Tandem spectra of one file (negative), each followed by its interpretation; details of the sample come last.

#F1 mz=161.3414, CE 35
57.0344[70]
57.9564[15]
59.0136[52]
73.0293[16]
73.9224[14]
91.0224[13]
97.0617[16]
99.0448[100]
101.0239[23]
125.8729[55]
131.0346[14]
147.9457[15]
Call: Unassigned. Eluted at 9.8 min.

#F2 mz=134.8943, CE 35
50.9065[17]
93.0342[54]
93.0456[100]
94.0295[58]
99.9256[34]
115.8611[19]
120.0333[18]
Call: No confident match or formula. Eluted at 9.9 min.

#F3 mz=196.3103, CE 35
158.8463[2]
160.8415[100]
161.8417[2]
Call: Likely inorganic or metal-containing ion. Eluted at 9.8 min.

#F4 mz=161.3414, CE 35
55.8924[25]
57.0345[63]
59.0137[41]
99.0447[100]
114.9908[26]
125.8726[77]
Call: Unknown. Eluted at 9.9 min.

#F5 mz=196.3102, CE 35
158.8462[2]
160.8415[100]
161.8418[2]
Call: Likely inorganic or metal-containing ion. Eluted at 9.9 min.

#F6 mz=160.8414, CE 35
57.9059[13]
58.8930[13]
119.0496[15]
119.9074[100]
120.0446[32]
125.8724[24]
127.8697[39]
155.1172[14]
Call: Likely inorganic or metal-containing ion. A better scan would help confirm this. Eluted at 9.8 min.

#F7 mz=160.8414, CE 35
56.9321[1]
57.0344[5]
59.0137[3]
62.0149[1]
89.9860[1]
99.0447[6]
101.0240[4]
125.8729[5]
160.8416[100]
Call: Likely inorganic or metal-containing ion. A better scan would help confirm this. Eluted at 9.8 min.

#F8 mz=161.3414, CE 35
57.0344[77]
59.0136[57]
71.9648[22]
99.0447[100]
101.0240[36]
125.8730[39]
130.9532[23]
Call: No annotation. Eluted at 9.9 min.

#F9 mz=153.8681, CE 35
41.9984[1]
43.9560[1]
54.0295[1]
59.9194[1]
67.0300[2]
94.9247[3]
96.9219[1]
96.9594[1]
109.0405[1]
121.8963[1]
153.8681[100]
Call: Unassigned. Eluted at 9.9 min.

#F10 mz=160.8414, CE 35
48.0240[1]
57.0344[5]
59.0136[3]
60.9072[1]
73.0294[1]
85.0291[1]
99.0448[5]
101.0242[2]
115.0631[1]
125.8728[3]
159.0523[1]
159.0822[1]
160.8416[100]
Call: Likely inorganic or metal-containing ion. A better scan would help confirm this. Eluted at 9.8 min.

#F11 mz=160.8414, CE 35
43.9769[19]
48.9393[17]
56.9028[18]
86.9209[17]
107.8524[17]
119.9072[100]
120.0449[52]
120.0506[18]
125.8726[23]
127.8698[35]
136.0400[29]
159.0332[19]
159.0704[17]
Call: Likely inorganic or metal-containing ion. A better scan would help confirm this. Eluted at 9.8 min.

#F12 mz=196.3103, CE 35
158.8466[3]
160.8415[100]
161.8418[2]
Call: Likely inorganic or metal-containing ion. Eluted at 9.8 min.

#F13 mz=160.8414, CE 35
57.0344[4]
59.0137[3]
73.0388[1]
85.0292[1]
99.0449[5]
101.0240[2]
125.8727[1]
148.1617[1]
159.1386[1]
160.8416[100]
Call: Likely inorganic or metal-containing ion. A better scan would help confirm this. Eluted at 9.8 min.

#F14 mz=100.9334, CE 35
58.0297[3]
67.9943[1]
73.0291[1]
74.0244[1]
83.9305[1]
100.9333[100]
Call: Unassigned. Eluted at 9.9 min.

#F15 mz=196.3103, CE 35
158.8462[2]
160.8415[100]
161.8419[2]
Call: Likely inorganic or metal-containing ion. Eluted at 9.9 min.

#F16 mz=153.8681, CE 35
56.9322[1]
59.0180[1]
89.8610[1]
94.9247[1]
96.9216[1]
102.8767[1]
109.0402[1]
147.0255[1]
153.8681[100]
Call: Likely inorganic or metal-containing ion. Eluted at 9.8 min.

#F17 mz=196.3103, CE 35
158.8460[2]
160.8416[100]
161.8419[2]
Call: Likely inorganic or metal-containing ion. Eluted at 9.8 min.

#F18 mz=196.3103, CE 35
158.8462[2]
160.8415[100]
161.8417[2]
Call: Likely inorganic or metal-containing ion. Eluted at 9.8 min.

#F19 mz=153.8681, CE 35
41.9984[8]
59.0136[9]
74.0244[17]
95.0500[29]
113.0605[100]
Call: Unknown. Eluted at 9.8 min.

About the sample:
Acquired on: Thermo Orbitrap Exploris 480
Run type: pooled QC
Sample metadata: sample source: Solvent Mixture; material: Urine; chromatography: Reversed phase; ACQUITY UPLC HSS C18 (100 x 2.1mm,1.8um)
Title: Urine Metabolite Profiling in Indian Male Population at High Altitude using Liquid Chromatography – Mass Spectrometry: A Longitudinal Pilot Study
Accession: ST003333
